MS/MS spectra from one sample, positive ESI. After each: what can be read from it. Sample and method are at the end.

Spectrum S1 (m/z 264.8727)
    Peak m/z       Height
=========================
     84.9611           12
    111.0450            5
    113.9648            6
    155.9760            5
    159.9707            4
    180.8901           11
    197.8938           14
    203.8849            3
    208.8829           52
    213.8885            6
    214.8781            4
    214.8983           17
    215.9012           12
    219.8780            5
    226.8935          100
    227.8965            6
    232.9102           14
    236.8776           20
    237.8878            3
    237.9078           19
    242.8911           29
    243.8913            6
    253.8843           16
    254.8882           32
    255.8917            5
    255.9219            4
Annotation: Reads as inorganic or metal-containing ion. Estimated probability 0.80. Eluted at 685 s.

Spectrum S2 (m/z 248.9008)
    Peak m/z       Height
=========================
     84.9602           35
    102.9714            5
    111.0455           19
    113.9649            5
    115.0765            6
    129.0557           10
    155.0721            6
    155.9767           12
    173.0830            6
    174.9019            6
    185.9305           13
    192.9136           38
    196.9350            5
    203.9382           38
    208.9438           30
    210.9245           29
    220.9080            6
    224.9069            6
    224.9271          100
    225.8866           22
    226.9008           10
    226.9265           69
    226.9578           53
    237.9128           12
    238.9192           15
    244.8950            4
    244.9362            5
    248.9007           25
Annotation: Reads as inorganic or metal-containing ion. Estimated probability 0.80. Eluted at 685 s.

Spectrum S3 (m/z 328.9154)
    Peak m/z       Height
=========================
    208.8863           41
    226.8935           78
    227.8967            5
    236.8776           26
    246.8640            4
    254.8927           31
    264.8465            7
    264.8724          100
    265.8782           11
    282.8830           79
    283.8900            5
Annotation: Reads as inorganic or metal-containing ion. Estimated probability 0.80. Eluted at 685 s.

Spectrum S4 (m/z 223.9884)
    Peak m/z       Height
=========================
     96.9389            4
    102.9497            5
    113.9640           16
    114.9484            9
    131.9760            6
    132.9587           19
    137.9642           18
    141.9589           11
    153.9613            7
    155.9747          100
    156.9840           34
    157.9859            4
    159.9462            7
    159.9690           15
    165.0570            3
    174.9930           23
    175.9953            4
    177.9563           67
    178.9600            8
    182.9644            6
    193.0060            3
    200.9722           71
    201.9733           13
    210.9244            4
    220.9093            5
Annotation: Reads as inorganic or metal-containing ion. Estimated probability 0.80. Eluted at 686 s.

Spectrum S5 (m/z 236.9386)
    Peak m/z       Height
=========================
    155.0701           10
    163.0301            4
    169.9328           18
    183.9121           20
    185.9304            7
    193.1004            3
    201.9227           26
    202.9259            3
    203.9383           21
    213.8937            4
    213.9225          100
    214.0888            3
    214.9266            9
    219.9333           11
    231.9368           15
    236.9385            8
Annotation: Reads as inorganic or metal-containing ion. Estimated probability 0.80. Eluted at 686 s.

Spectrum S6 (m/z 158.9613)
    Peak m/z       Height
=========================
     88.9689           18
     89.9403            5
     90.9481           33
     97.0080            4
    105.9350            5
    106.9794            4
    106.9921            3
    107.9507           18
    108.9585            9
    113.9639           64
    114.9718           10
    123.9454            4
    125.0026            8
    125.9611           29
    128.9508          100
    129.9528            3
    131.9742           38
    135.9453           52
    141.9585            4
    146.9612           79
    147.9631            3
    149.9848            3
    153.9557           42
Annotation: Reads as inorganic or metal-containing ion. Estimated probability 0.80. Eluted at 686 s.

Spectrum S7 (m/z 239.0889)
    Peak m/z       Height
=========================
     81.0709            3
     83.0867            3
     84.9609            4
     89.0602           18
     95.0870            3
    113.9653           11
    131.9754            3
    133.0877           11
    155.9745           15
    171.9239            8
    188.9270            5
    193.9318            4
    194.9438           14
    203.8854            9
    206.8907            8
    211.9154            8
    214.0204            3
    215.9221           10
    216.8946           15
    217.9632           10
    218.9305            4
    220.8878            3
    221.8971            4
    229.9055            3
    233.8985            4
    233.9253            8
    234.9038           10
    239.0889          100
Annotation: Reads as inorganic or metal-containing ion. This scan alone may not settle the call. Estimated probability 0.78. Eluted at 687 s.

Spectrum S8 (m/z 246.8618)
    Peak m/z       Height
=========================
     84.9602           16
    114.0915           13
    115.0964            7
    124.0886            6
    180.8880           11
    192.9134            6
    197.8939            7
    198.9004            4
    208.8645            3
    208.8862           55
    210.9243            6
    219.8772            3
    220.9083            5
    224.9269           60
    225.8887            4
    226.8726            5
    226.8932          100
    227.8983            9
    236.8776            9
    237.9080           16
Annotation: Reads as inorganic or metal-containing ion. Estimated probability 0.80. Eluted at 687 s.

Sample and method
Organism: Homo sapiens
MS platform: Q Exactive
Study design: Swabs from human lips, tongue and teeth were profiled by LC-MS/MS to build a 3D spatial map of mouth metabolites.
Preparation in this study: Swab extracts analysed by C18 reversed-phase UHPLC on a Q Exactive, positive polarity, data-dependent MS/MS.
Method: C18 RP-UHPLC, Q Exactive, positive mode
Material: mouth swab
Title: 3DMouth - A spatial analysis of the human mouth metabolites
